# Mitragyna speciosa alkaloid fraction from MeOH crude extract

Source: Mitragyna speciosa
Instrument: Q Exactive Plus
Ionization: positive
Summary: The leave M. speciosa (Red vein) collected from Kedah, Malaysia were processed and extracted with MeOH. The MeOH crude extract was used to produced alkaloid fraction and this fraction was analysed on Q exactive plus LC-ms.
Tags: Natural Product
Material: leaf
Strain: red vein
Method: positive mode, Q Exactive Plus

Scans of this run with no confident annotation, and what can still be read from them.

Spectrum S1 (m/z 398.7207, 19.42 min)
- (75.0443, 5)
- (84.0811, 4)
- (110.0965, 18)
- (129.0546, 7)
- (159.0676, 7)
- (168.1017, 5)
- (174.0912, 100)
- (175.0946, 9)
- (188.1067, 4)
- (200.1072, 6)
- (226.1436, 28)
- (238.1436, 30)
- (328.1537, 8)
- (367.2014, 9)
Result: Low-mass fragments fit 110.0965 C7H12N+, 75.0443 C3H7O2+. Formula: undetermined. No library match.

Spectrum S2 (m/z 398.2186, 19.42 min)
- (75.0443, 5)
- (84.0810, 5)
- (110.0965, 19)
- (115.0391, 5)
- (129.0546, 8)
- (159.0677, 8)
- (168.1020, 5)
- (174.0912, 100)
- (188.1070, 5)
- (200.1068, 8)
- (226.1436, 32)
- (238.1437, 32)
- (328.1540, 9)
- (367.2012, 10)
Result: Low-mass fragments fit 110.0965 C7H12N+. Candidate ion formulas, none certain: C20H32NO7+ (97% of fragment height). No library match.

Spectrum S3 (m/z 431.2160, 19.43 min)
- (75.0444, 11) <C3H7O2+>
- (129.0544, 14) <C6H9O3+>
- (201.1023, 21) <C12H13N2O+>
- (214.1101, 13) <C13H14N2O+•>
- (238.1436, 79) <C13H20NO3+>
- (239.1472, 15)
- (243.1130, 16) <C14H15N2O2+>
- (383.1966, 12) <C22H27N2O4+ (loss of CH4O2)>
- (397.2122, 24)
- (398.2201, 70)
- (399.2311, 13)
- (413.2068, 38) <C23H29N2O5+ (loss of H2O)>
- (414.2112, 16)
- (431.2177, 100) <C23H31N2O6+ precursor>
Result: Tentatively CCC1CN2CCC3(OO)C(=Nc4cccc(OC)c43)C2CC1C(=COC)C(=O)OC or a related isomer (C23H30N2O6, [M+H]+). Class: Corynanthean-type alkaloids. (p = 0.51).
Ranked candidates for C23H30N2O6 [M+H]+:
  17% CCC1CN2CCC3(OO)C(=Nc4cccc(OC)c43)C2CC1C(=COC)C(=O)OC
  83% other

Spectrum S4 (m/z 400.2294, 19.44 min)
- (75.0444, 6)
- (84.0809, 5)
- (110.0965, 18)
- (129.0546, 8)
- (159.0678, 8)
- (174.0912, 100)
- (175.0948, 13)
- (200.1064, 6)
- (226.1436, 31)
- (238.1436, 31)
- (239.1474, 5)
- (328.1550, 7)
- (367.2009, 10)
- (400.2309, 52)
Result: Low-mass fragments fit 110.0965 C7H12N+, 84.0809 C5H10N+, 75.0444 C3H7O2+. Formula: undetermined. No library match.

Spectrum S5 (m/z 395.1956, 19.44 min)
- (174.0911, 7) <C11H12NO+>
- (212.0941, 9) <C13H12N2O+•>
- (227.1175, 60) <C14H15N2O+>
- (251.1175, 6) <C16H15N2O+>
- (253.1332, 6) <C16H17N2O+>
- (279.1487, 7) <C18H19N2O+>
- (281.1644, 56) <C18H21N2O+>
- (309.1231, 7) <C18H17N2O3+ (loss of C5H10O)>
- (341.1486, 8) <C19H21N2O4+ (loss of C4H6)>
- (380.1724, 11) <C22H24N2O4+•>
- (381.1801, 51) <C22H25N2O4+ (loss of CH2)>
- (382.1875, 9) <C22H26N2O4+•>
- (393.1803, 6)
- (395.1962, 100) <C23H27N2O4+ precursor>
Result: Likely formula C23H26N2O4 ([M+H]+, ion C23H27N2O4+). (p = 0.86)

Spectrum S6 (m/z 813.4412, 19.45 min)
- (110.0964, 5) <C7H12N+>
- (174.0912, 9) <C11H12NO+>
- (190.0861, 16) <C11H12NO2+>
- (214.1097, 27) <C13H14N2O+•>
- (215.1136, 4)
- (226.1434, 3)
- (269.1648, 7) <C17H21N2O+>
- (383.1958, 15) <C22H27N2O4+>
- (384.1992, 3)
- (397.2121, 9) <C23H29N2O4+>
- (398.2168, 6) <C20H32NO7+>
- (415.2226, 100) <C23H31N2O5+>
- (416.2257, 26)
Result: Tentatively CCC1CN2CCc3c([nH]c4c(C56CCN7CC(CC)C(C(=COC)C(=O)OC)CC(O)C75Nc5cccc(OC)c56)ccc(OC)c34)C2CC1C(=COC)C(=O)OC or a related isomer (C46H60N4O9, [M+H]+). (p = 0.51)

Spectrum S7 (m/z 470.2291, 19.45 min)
- (75.0443, 11) <C3H7O2+>
- (115.0390, 14) <C5H7O3+>
- (129.0547, 10) <C6H9O3+>
- (152.0701, 5) <C8H10NO2+>
- (190.0860, 6) <C11H12NO2+>
- (201.1020, 10) <C12H13N2O+>
- (238.1436, 100) <C13H20NO3+>
- (239.1472, 15)
- (383.1967, 8) <C22H27N2O4+ (loss of C3H5NO2)>
- (397.2120, 37) <C23H29N2O4+ (loss of C2H3NO2)>
- (398.2195, 58) <C23H30N2O4+•>
- (414.2151, 8)
- (415.2217, 6) <C23H31N2O5+ (loss of C2HNO)>
- (470.2286, 9) <C25H32N3O6+ precursor>
Result: Ion formula probably C25H32N3O6+. (p = 0.88)

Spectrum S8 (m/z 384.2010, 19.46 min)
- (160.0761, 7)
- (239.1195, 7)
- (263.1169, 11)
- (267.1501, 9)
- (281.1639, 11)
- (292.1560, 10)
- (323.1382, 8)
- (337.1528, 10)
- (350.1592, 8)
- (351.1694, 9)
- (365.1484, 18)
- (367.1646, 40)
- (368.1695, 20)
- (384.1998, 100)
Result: Likely formula C22H26N2O4 ([M+H]+, ion C22H27N2O4+). The selected precursor is its M+1 isotope peak. (p = 0.80)

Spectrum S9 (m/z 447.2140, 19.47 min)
- (110.0966, 14) <C7H12N+>
- (176.0704, 31) <C10H10NO2+>
- (189.0783, 10) <C11H11NO2+•>
- (210.1127, 10) <C11H16NO3+>
- (224.1280, 10) <C12H18NO3+>
- (226.1442, 15) <C12H20NO3+>
- (238.1436, 37) <C13H20NO3+>
- (239.1498, 17)
- (369.1816, 23) <C21H25N2O4+ (loss of C2H6O3)>
- (397.2132, 36)
- (398.2160, 12)
- (413.2058, 14)
- (414.2151, 30)
- (447.2131, 100) <C23H31N2O7+ precursor>
Result: Ion formula probably C23H31N2O7+. Another ion of the same compound would help confirm this. (p = 0.56)

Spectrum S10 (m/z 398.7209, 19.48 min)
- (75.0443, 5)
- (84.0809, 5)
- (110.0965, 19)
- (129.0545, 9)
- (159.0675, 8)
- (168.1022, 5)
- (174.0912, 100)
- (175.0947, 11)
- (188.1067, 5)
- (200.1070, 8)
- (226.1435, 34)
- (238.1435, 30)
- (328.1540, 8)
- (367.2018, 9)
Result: Low-mass fragments fit 110.0965 C7H12N+, 75.0443 C3H7O2+. Formula: undetermined. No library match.

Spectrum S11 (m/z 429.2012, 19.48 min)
- (75.0443, 12) <C3H7O2+>
- (115.0390, 16) <C5H7O3+>
- (129.0546, 13) <C6H9O3+>
- (201.1020, 26) <C12H13N2O+>
- (214.1089, 13) <C13H14N2O+•>
- (238.1435, 100) <C13H20NO3+>
- (243.1123, 16) <C14H15N2O2+>
- (271.1436, 8) <C16H19N2O2+>
- (381.1803, 8) <C22H25N2O4+ (loss of CH4O2)>
- (383.1967, 15) <C22H27N2O4+ (loss of CH2O2)>
- (397.2135, 28)
- (398.2204, 69)
- (413.2068, 43)
- (429.2010, 18) <C23H29N2O6+ precursor>
Result: Likely formula C23H28N2O6 ([M+H]+, ion C23H29N2O6+). (p = 0.85)

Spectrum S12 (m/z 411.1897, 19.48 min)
- (82.0654, 16) <C5H8N+>
- (96.0809, 60) <C6H10N+>
- (160.0753, 10) <C10H10NO+>
- (174.0911, 30) <C11H12NO+>
- (186.0911, 24) <C12H12NO+>
- (200.1068, 100) <C13H14NO+>
- (201.1105, 15)
- (212.1076, 16) <C14H14NO+>
- (238.1443, 8) <C13H20NO3+>
- (243.1490, 26) <C15H19N2O+>
- (296.1283, 8) <C18H18NO3+>
- (328.1537, 31) <C19H22NO4+ (loss of C4H5NO)>
- (329.1572, 9)
- (395.1970, 8)
Result: Ion formula probably C23H27N2O5+. (p = 0.84)

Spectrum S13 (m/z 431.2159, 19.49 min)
- (75.0444, 12) <C3H7O2+>
- (129.0548, 13) <C6H9O3+>
- (201.1021, 24) <C12H13N2O+>
- (214.1093, 12) <C13H14N2O+•>
- (238.1436, 83) <C13H20NO3+>
- (239.1475, 14)
- (243.1124, 15) <C14H15N2O2+>
- (383.1977, 13) <C22H27N2O4+ (loss of CH4O2)>
- (397.2124, 26)
- (398.2202, 68)
- (399.2279, 16)
- (413.2065, 38) <C23H29N2O5+ (loss of H2O)>
- (414.2118, 11)
- (431.2174, 100) <C23H31N2O6+ precursor>
Result: Tentatively CCC1CN2CCC3(OO)C(=Nc4cccc(OC)c43)C2CC1C(=COC)C(=O)OC or a related isomer (C23H30N2O6, [M+H]+). Class: Corynanthean-type alkaloids. (p = 0.51).
Ranked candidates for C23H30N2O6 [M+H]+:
  17% CCC1CN2CCC3(OO)C(=Nc4cccc(OC)c43)C2CC1C(=COC)C(=O)OC
  83% other

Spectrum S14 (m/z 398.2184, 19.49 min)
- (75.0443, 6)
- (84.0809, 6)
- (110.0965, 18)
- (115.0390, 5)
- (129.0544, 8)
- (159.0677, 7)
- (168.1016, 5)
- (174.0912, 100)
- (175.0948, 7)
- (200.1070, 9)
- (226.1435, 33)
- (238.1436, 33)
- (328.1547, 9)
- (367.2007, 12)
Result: Low-mass fragments fit 110.0965 C7H12N+, 84.0809 C5H10N+, 75.0443 C3H7O2+. Candidate ion formulas, none certain: C20H32NO7+ (96% of fragment height). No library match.

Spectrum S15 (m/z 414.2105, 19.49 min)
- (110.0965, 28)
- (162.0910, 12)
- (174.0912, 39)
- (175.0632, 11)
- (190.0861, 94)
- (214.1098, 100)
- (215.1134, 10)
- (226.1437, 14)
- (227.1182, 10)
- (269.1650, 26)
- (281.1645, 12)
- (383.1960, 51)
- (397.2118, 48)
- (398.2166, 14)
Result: Likely formula C23H28N2O5 ([M+H]+, ion C23H29N2O5+). The selected precursor is its M+1 isotope peak. (p = 0.72)

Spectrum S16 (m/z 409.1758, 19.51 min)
- (82.0653, 15) <C5H8N+>
- (96.0809, 59) <C6H10N+>
- (160.0756, 10) <C10H10NO+>
- (174.0911, 28) <C11H12NO+>
- (186.0911, 23) <C12H12NO+>
- (200.1068, 100) <C13H14NO+>
- (212.1073, 18) <C14H14NO+>
- (236.1277, 9) <C13H18NO3+>
- (243.1490, 29) <C15H19N2O+>
- (267.1488, 8) <C17H19N2O+>
- (296.1274, 10) <C18H18NO3+>
- (328.1537, 34) <C19H22NO4+ (loss of C4H3NO)>
- (394.1514, 9)
- (409.1736, 65) <C23H25N2O5+ precursor>
Result: Ion formula probably C23H25N2O5+. (p = 0.57)

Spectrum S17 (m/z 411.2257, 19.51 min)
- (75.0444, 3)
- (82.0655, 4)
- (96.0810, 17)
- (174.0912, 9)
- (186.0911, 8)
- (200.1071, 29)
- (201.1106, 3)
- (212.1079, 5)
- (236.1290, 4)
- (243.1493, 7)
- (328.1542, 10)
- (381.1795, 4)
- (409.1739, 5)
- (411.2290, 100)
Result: Low-mass fragments fit 96.0810 C6H10N+, 82.0655 C5H8N+, 75.0444 C3H7O2+. Formula: undetermined. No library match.

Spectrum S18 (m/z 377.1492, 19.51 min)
- (361.1179, 35) <C21H17N2O4+ (loss of CH4)>
- (362.1231, 15)
- (363.1307, 5)
- (377.1492, 100) <C22H21N2O4+ precursor>
Result: Ion formula probably C22H21N2O4+. Possibly formed in the source. (p = 0.69)

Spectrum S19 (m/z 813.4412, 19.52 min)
- (110.0968, 6) <C7H12N+>
- (174.0911, 9) <C11H12NO+>
- (190.0861, 19) <C11H12NO2+>
- (214.1098, 29) <C13H14N2O+•>
- (215.1128, 4)
- (269.1643, 7) <C17H21N2O+>
- (381.1800, 4)
- (383.1960, 11) <C22H27N2O4+>
- (396.2010, 5) <C20H30NO7+>
- (397.2111, 13) <C23H29N2O4+>
- (398.2168, 7) <C20H32NO7+>
- (414.2102, 4)
- (415.2225, 100) <C23H31N2O5+>
- (416.2257, 26)
Result: Tentatively CCC1CN2CCc3c([nH]c4c(C56CCN7CC(CC)C(C(=COC)C(=O)OC)CC(O)C75Nc5cccc(OC)c56)ccc(OC)c34)C2CC1C(=COC)C(=O)OC or a related isomer (C46H60N4O9, [M+H]+). (p = 0.51)

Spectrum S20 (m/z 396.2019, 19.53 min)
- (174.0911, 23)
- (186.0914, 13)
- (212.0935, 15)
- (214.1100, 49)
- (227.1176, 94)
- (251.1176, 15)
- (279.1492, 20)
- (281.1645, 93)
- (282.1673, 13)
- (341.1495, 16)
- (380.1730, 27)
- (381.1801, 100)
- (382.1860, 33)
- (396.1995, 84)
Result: Reads as metal adduct ion. (p = 0.51)

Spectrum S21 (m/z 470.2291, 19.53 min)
- (75.0445, 11) <C3H7O2+>
- (115.0390, 14) <C5H7O3+>
- (129.0543, 10) <C6H9O3+>
- (201.1018, 8) <C12H13N2O+>
- (238.1436, 100) <C13H20NO3+>
- (239.1469, 16)
- (362.1856, 14) <C22H24N3O2+>
- (363.1882, 11)
- (397.2119, 37) <C23H29N2O4+ (loss of C2H3NO2)>
- (398.2189, 57) <C23H30N2O4+•>
- (414.2144, 12) <C23H30N2O5+•>
- (415.2215, 8) <C23H31N2O5+ (loss of C2HNO)>
- (468.2122, 13)
- (470.2276, 13) <C25H32N3O6+ precursor>
Result: Ion formula probably C25H32N3O6+. (p = 0.88)

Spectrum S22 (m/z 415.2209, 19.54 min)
- (110.0964, 9) <C7H12N+>
- (174.0912, 10) <C11H12NO+>
- (175.0625, 4) <C10H9NO2+•>
- (190.0863, 28) <C11H12NO2+>
- (214.1098, 28) <C13H14N2O+•>
- (215.1132, 5)
- (226.1442, 4) <C12H20NO3+>
- (269.1652, 7) <C17H21N2O+>
- (341.1852, 7) <C20H25N2O3+ (loss of C3H6O2)>
- (383.1955, 17) <C22H27N2O4+ (loss of CH4O)>
- (384.1993, 5)
- (397.2120, 16) <C23H29N2O4+ (loss of H2O)>
- (398.2184, 6) <C23H30N2O4+•>
- (415.2225, 100) <C23H31N2O5+ precursor>
Result: Likely 7-Hydroxymitragynine, CCC1CN2CCC3(O)C(=Nc4cccc(OC)c43)C2CC1C(=COC)C(=O)OC or a close isomer (C23H30N2O5, [M+H]+). Class: Corynanthean-type alkaloids. (p = 0.70)

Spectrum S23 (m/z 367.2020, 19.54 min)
- (144.0808, 7) <C10H10N+>
- (174.0916, 3) <C11H12NO+>
- (197.1072, 12) <C13H13N2+>
- (200.1072, 4) <C13H14NO+>
- (202.1225, 2) <C13H16NO+>
- (226.1444, 2) <C12H20NO3+>
- (251.1538, 11) <C17H19N2+>
- (307.1438, 18) <C19H19N2O2+ (loss of C3H8O)>
- (308.1470, 4)
- (335.1391, 11)
- (335.1759, 3) <C21H23N2O2+ (loss of CH4O)>
- (336.1443, 3)
- (365.1496, 5)
- (367.2022, 100) <C22H27N2O3+ precursor>
Result: Likely formula C22H26N2O3 ([M+H]+, ion C22H27N2O3+). (p = 0.82)

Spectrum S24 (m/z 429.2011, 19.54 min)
- (75.0443, 13) <C3H7O2+>
- (115.0390, 16) <C5H7O3+>
- (129.0546, 15) <C6H9O3+>
- (182.1174, 9) <C10H16NO2+>
- (201.1021, 26) <C12H13N2O+>
- (214.1092, 13) <C13H14N2O+•>
- (238.1435, 100) <C13H20NO3+>
- (243.1125, 14) <C14H15N2O2+>
- (383.1964, 14) <C22H27N2O4+ (loss of CH2O2)>
- (387.1912, 15) <C21H27N2O5+ (loss of C2H2O)>
- (397.2137, 26)
- (398.2203, 76)
- (413.2068, 41)
- (429.2010, 27) <C23H29N2O6+ precursor>
Result: Likely formula C23H28N2O6 ([M+H]+, ion C23H29N2O6+). (p = 0.85)

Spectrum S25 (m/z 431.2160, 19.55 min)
- (75.0444, 11) <C3H7O2+>
- (115.0390, 13) <C5H7O3+>
- (129.0544, 11) <C6H9O3+>
- (201.1019, 22) <C12H13N2O+>
- (214.1100, 12) <C13H14N2O+•>
- (238.1436, 83) <C13H20NO3+>
- (239.1468, 13)
- (243.1126, 11) <C14H15N2O2+>
- (397.2128, 20)
- (398.2201, 57)
- (399.2282, 16)
- (413.2068, 29) <C23H29N2O5+ (loss of H2O)>
- (414.2127, 11)
- (431.2180, 100) <C23H31N2O6+ precursor>
Result: Tentatively CCC1CN2CCC3(OO)C(=Nc4cccc(OC)c43)C2CC1C(=COC)C(=O)OC or a related isomer (C23H30N2O6, [M+H]+). Class: Corynanthean-type alkaloids. (p = 0.51).
Ranked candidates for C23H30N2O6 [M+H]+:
  17% CCC1CN2CCC3(OO)C(=Nc4cccc(OC)c43)C2CC1C(=COC)C(=O)OC
  83% other

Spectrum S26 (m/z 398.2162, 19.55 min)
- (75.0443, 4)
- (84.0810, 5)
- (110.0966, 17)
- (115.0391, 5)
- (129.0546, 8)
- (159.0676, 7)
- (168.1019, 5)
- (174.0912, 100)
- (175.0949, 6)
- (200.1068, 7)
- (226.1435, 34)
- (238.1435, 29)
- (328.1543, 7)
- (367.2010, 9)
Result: Likely formula C23H28N2O4 ([M+H]+, ion C23H29N2O4+). The selected precursor is its M+1 isotope peak. (p = 0.77)

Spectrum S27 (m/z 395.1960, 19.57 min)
- (174.0910, 6) <C11H12NO+>
- (212.0940, 4) <C13H12N2O+•>
- (227.1176, 14) <C14H15N2O+>
- (237.1025, 3) <C15H13N2O+>
- (251.1174, 4) <C16H15N2O+>
- (279.1491, 6) <C18H19N2O+>
- (281.1646, 12) <C18H21N2O+>
- (349.1541, 3) <C21H21N2O3+ (loss of C2H6O)>
- (365.1865, 2) <C22H25N2O3+ (loss of CH2O)>
- (380.1727, 8) <C22H24N2O4+•>
- (381.1798, 16) <C22H25N2O4+ (loss of CH2)>
- (382.1868, 3) <C22H26N2O4+•>
- (393.1808, 10)
- (395.1963, 100) <C23H27N2O4+ precursor>
Result: Likely formula C23H26N2O4 ([M+H]+, ion C23H27N2O4+). (p = 0.87)

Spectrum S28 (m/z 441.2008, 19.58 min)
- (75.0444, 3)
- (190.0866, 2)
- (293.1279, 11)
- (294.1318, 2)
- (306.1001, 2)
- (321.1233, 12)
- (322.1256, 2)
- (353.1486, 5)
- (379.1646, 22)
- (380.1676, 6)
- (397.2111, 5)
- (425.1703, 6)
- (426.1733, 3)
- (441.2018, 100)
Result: Precursor loses CO2 to 397.2111. Low-mass fragments fit 75.0444 C3H7O2+. Formula: undetermined. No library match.

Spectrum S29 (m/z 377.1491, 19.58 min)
- (346.1535, 1)
- (347.1028, 3) <C20H15N2O4+ (loss of C2H6)>
- (348.1078, 1)
- (349.1170, 1) <C20H17N2O4+ (loss of C2H4)>
- (361.1179, 25) <C21H17N2O4+ (loss of CH4)>
- (362.1235, 14)
- (363.1315, 8)
- (364.1427, 1)
- (375.1329, 1)
- (377.1492, 100) <C22H21N2O4+ precursor>
Result: Ion formula probably C22H21N2O4+. Possibly formed in the source. (p = 0.63)
